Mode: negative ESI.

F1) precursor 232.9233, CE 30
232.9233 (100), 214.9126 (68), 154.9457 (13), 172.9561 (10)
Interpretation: Reads as inorganic or metal-containing ion. Eluted at 1.2 min.

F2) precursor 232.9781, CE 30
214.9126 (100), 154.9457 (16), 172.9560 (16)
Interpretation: Reads as inorganic or metal-containing ion. The spectrum may be mixed. Eluted at 1.2 min.

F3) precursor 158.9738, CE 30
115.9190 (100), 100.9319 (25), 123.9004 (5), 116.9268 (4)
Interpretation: Reads as inorganic or metal-containing ion. Eluted at 1.3 min.

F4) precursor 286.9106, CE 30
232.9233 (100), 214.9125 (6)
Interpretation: Reads as inorganic or metal-containing ion. A better scan would help confirm this. Eluted at 1.3 min.

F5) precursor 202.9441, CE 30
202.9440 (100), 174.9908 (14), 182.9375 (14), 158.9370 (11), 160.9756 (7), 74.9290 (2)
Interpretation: Reads as inorganic or metal-containing ion. Eluted at 1.3 min.

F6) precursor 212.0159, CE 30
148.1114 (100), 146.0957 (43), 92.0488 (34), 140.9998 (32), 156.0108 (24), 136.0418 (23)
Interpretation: No annotation. The spectrum may be mixed. Eluted at 1.3 min.

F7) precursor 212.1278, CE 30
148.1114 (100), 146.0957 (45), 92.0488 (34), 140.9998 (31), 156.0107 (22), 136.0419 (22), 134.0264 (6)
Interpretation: Mass differences fit CH2O2 + H2O to 148.1114. The spectrum may be mixed. Eluted at 1.3 min.

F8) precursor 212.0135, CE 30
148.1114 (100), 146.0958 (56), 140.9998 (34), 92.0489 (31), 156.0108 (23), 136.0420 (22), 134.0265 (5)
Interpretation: No confident match or formula. The spectrum may be mixed. Eluted at 1.3 min.

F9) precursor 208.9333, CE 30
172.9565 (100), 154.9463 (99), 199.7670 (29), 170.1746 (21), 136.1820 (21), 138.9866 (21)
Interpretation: Tentative composition C7H4Cl3O-. A better scan would help confirm this. Eluted at 1.3 min.

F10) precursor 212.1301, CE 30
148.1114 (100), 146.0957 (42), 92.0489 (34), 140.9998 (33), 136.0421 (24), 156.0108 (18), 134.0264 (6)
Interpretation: No annotation. The spectrum may be mixed. Eluted at 1.3 min.

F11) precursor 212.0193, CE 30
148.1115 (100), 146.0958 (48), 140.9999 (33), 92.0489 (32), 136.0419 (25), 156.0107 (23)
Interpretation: Unknown. The spectrum may be mixed. Eluted at 1.3 min.

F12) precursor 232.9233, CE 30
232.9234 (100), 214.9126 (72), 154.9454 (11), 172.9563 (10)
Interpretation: Reads as inorganic or metal-containing ion. Eluted at 1.3 min.

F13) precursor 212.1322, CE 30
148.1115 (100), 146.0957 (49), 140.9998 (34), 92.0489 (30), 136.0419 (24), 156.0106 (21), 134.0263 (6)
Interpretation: Unassigned. The spectrum may be mixed. Eluted at 1.3 min.

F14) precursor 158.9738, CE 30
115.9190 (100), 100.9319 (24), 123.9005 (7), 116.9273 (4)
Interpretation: Reads as inorganic or metal-containing ion. Eluted at 1.3 min.

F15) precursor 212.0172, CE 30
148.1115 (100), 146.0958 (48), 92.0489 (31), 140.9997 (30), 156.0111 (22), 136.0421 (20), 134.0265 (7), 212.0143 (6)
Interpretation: No annotation. The spectrum may be mixed. Eluted at 1.3 min.

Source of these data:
Organism: Homo sapiens
MS platform: Thermo Q Exactive Plus Orbitrap
Preparation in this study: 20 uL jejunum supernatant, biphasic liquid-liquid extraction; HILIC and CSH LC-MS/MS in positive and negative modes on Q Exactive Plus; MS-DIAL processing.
Run details: material: jejunum lumen supernatant; time: time point 6; method: CSH, negative mode; factor: Time point 6
Dataset: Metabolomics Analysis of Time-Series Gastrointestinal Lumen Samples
